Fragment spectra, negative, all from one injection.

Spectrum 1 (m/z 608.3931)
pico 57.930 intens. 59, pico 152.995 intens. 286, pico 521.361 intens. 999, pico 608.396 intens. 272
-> Likely the lipid PS O-24:0 (C30H60NO9P, [M-H]-). Confidence 0.85. Retention time: 9.6 min. Energy setting: 21.5.
Peak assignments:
- 521.361 C27H54O7P-
- 608.396 C30H59NO9P- (precursor)

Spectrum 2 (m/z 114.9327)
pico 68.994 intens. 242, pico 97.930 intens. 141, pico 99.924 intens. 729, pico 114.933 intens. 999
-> Likely inorganic or metal-containing ion. This scan alone may not settle the call. Confidence 0.78. Retention time: 9.7 min. Energy setting: 21.5.

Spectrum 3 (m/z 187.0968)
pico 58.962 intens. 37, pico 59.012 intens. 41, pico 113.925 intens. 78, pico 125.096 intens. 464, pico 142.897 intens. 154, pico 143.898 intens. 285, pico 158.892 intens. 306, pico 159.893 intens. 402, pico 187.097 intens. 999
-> Likely inorganic or metal-containing ion. This scan alone may not settle the call. Confidence 0.78. Retention time: 9.6 min. Energy setting: 21.5.

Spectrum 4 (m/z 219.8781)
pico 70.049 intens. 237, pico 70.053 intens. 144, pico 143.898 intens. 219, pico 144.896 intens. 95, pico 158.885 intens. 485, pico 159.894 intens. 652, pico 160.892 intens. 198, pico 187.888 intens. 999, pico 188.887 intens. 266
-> Likely inorganic or metal-containing ion. Confidence 0.80. Retention time: 9.7 min. Energy setting: 21.5.

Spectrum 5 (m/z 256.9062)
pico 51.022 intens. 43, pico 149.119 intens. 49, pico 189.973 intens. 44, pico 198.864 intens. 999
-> Likely inorganic or metal-containing ion. Confidence 0.65. Retention time: 9.7 min. Energy setting: 21.5.

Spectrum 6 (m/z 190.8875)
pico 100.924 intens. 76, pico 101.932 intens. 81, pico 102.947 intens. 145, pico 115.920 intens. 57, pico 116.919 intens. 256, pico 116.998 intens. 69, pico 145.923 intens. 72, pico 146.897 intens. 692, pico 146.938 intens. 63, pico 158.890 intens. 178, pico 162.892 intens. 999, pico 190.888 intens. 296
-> Likely inorganic or metal-containing ion. Confidence 0.80. The spectrum may be mixed. Retention time: 9.7 min. Energy setting: 21.5.

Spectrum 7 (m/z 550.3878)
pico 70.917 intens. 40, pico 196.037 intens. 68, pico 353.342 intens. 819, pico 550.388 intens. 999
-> A weak lead: LPE 23:0, C28H58NO7P, [M-H]-. Confidence 0.55. Retention time: 9.6 min. Energy setting: 21.5.
Peak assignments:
- 196.037 C5H11NO5P-
- 353.342 C23H45O2-
- 550.388 C28H57NO7P- (precursor)

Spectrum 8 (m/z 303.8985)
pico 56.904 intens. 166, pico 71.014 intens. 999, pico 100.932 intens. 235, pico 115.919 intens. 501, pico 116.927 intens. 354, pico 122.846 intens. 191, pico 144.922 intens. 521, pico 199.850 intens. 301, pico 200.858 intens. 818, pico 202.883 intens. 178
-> Likely inorganic or metal-containing ion. Confidence 0.80. Retention time: 9.6 min. Energy setting: 21.5.

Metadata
Organism: Solanum lycopersicum
Mass spectrometer: Thermo Q Exactive Plus Orbitrap
Sample metadata: extract: isopropanol/chloroform/methanol lipid extraction; strain: Moneymaker; method: C30 reversed phase, negative mode; material: roots; treatment: hypoxia (48 h waterlogging); chromatography: Reversed phase; Thermo Accucore C30 (150 x 2.1mm,2.6um)
Data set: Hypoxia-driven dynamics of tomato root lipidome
